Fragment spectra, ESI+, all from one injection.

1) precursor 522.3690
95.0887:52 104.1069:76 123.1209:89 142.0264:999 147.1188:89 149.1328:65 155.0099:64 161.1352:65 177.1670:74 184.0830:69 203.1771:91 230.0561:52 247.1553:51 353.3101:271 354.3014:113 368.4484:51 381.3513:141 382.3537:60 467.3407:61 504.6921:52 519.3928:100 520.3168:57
By mass alone: 149.1328 C11H17+, 104.1069 C5H14NO+. It comes off at 8.9 min.

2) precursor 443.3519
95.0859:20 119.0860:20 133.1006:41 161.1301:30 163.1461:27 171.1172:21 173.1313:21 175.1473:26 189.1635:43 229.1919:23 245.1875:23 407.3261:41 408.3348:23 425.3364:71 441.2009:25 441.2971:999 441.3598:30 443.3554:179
Ion formula C29H47O3+; adduct and structure open. A better scan would help confirm this. Some main peaks are unassigned, so the spectrum may be mixed. It comes off at 9.0 min.

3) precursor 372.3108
81.0696:147[C6H9+] 95.0852:160[C7H11+] 109.1025:70 121.1000:69[C9H13+] 123.1149:85 131.0034:77 135.1164:66[C10H15+] 137.1303:65 147.1143:55 149.0118:59 161.1328:70[C12H17+] 165.1632:64[C12H21+] 179.1789:75[C13H23+ (C8H19NO4 lost)] 206.1259:53 245.2256:379[C18H29+ (C3H13NO4 lost)] 263.2362:999[C18H31O+ (C3H11NO3 lost)] 264.2440:153 337.2042:134 337.2735:536[C21H37O3+ (H2O + NH3 lost)] 338.2782:84 355.2868:145 370.3315:83
Ion C21H42NO4+, likely [M+NH4]+ of C21H38O4; structure open. It comes off at 9.0 min.

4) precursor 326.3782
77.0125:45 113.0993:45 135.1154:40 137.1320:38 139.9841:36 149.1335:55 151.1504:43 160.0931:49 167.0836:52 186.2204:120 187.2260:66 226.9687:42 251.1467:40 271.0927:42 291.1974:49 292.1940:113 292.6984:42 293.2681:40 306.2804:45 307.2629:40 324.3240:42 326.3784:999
Ion formula probably C22H48N+. It comes off at 8.8 min.

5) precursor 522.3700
133.1010:116[C10H13+] 134.1067:70 142.0263:999[C2H9NO4P+] 143.0285:119 145.1024:61 151.1462:63 154.9990:56 161.1347:65 175.1507:85 177.1630:71[C13H21+] 193.1307:54 201.1686:75 250.2745:61 353.2999:93 381.3533:403 382.3507:116 383.3542:70 479.3723:75 480.3477:59 519.3652:61 520.3605:107 522.3745:78[precursor]
Ion formula probably C30H53NO4P+. It comes off at 8.8 min.

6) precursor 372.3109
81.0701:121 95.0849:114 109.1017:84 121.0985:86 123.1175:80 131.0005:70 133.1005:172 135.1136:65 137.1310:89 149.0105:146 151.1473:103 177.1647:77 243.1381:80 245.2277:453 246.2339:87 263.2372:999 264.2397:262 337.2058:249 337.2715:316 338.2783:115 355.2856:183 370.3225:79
Ion formula probably C21H42NO4+. A better scan would help confirm this. It comes off at 9.0 min.

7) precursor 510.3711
95.0861:21 135.1158:33 142.0261:999[C2H9NO4P+] 147.1159:34 149.1297:27 155.0099:42 161.1321:76[C12H17+] 173.0212:22 175.1481:47[C13H19+] 259.2405:27 341.3040:433 342.3067:80 369.3516:408[C27H45+ (C2H8NO4P lost)] 370.3541:104 374.7595:25 477.3011:63 495.3092:37 510.3654:43[precursor]
[M+H]+ of C29H52NO4P; a weak lead is CC(C)CCCC(C)C1CCC2C3CC=C4CC(OP(=O)(O)OCCN)CCC4(C)C3CCC12C or something close to it. It comes off at 9.1 min.
Ranked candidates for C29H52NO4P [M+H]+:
- 0.15 CC(C)CCCC(C)C1CCC2C3CC=C4CC(OP(=O)(O)OCCN)CCC4(C)C3CCC12C
- 0.85 something else

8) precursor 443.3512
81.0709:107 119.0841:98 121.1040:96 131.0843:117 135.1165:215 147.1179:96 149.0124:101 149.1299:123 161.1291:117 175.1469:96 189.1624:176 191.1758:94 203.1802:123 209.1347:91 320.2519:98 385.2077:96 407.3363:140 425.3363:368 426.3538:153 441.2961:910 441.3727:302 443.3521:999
Ion formula C29H47O3+; adduct and structure open. It comes off at 8.9 min.

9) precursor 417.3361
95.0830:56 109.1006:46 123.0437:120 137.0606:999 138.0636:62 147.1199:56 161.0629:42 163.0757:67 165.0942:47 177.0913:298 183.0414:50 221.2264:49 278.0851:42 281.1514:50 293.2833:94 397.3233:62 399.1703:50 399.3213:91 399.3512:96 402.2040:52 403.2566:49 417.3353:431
Ion C27H45O3+, likely [M+H]+ of C27H44O3; structure open. It comes off at 8.9 min.

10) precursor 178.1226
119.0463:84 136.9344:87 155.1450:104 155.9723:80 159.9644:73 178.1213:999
Ion formula probably C11H16NO+. It comes off at 8.8 min.

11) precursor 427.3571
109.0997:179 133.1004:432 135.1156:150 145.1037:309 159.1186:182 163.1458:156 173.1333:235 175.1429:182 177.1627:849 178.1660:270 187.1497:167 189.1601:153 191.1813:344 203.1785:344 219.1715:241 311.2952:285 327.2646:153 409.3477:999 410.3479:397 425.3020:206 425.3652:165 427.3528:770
By mass alone: 133.1004 C10H13+. It comes off at 8.9 min.

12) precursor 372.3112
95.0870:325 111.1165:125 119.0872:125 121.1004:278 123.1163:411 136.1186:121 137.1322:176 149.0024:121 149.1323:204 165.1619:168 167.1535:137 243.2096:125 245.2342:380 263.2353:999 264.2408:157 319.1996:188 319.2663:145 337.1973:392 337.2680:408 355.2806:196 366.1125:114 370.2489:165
Ion formula probably C21H42NO4+. It comes off at 9.1 min.

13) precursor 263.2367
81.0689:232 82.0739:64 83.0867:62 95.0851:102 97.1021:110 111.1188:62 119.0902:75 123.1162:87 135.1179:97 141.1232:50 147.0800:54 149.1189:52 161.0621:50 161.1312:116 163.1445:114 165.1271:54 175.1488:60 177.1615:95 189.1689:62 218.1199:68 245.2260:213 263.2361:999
Ion formula C18H31O+; adduct and structure open. May be an in-source fragment. It comes off at 9.0 min.

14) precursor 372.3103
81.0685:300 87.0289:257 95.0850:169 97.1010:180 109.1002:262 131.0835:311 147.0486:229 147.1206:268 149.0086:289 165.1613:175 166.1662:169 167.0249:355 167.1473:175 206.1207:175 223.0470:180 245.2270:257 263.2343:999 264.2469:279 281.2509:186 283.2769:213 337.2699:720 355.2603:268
Ion formula C21H42NO4+; adduct and structure open. Some main peaks are unassigned, so the spectrum may be mixed. It comes off at 9.1 min.

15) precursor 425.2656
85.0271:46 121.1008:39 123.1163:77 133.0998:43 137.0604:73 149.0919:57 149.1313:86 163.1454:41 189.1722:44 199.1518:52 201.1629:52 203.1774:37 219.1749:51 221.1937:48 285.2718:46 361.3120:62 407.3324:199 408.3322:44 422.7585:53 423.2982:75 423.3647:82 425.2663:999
By mass alone: 149.0919 C5H13N2O3+, 123.1163 C9H15+, 121.1008 C9H13+. It comes off at 8.9 min.

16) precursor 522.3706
95.0870:60 97.1036:61 111.1177:54 120.0919:47 121.1035:81 123.1155:54 133.0981:47 142.0257:999[C2H9NO4P+] 143.0288:46 147.1151:84 175.1502:50 199.1484:54[C15H19+] 229.1845:54 249.1290:50 255.1637:48 341.3059:53 353.3101:204 354.3085:57 381.3521:331[C28H45+ (C2H8NO4P lost)] 382.3211:47 382.3559:104 519.2914:80
Ion formula probably C30H53NO4P+. It comes off at 8.8 min.

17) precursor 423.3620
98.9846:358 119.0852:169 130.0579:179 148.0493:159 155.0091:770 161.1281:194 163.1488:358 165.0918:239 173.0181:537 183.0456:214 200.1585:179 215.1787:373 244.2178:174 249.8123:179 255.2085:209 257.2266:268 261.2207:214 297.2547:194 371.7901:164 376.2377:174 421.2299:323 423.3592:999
Ion formula C30H47O+; adduct and structure open. A better scan would help confirm this. Some main peaks are unassigned, so the spectrum may be mixed. It comes off at 9.1 min.

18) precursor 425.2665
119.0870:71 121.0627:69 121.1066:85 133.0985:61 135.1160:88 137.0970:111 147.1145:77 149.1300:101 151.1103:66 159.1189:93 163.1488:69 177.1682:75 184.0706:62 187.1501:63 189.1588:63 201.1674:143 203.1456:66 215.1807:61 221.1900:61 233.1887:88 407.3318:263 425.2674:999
Ion formula probably C20H42O7P+. This spectrum alone may not be enough to confirm it. It comes off at 9.0 min.

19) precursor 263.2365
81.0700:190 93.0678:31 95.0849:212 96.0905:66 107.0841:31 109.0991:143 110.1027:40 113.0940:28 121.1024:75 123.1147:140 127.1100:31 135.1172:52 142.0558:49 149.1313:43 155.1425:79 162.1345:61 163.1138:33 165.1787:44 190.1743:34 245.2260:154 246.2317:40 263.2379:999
Ion formula C18H31O+; adduct and structure open. May be an in-source fragment. It comes off at 9.0 min.

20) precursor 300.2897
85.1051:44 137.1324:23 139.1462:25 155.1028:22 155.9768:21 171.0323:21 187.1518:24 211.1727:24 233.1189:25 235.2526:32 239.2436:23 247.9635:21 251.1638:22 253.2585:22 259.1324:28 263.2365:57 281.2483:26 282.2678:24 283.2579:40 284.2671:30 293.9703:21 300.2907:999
Ion formula probably C18H38NO2+. It comes off at 8.8 min.

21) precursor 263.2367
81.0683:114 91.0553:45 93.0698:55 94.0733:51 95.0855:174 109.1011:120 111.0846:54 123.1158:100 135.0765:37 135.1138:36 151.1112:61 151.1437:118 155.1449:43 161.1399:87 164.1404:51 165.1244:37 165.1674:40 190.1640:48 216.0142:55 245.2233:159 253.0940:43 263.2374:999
Ion formula C18H31O+; adduct and structure open. May be an in-source fragment. It comes off at 9.0 min.

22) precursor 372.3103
81.0697:63[C6H9+] 93.0702:111[C7H9+] 95.0851:185[C7H11+] 97.1014:101[C7H13+] 109.1011:91[C8H13+] 121.0997:114 123.1167:170[C9H15+] 131.0003:75 133.1007:58[C10H13+] 149.0130:122 149.1323:63[C11H17+] 151.1478:68[C11H19+] 161.1333:75 163.1474:69[C12H19+] 175.1470:61[C13H19+ (C8H23NO4 lost)] 245.2246:231 263.2365:999[C18H31O+ (C3H11NO3 lost)] 264.2392:99 337.2025:142 337.2728:408[C21H37O3+ (H2O + NH3 lost)] 338.2781:107 355.2828:101[C21H39O4+ (NH3 lost)]
Ion C21H42NO4+, likely [M+NH4]+ of C21H38O4; structure open. It comes off at 9.0 min.

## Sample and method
Organism or sample type: Mus musculus
MS platform: Bruker impact HD (Q-TOF)
Study design: Untargeted metabolomics of maternal and fetal samples from mice at embryonic day 15.5 in a maternal immune stimulation (MIA) pregnancy model.
Sample metadata: time: embryonic day 15.5
Data set: Maternal and fetal metabolites during MIA (mosue) E15.5
MassIVE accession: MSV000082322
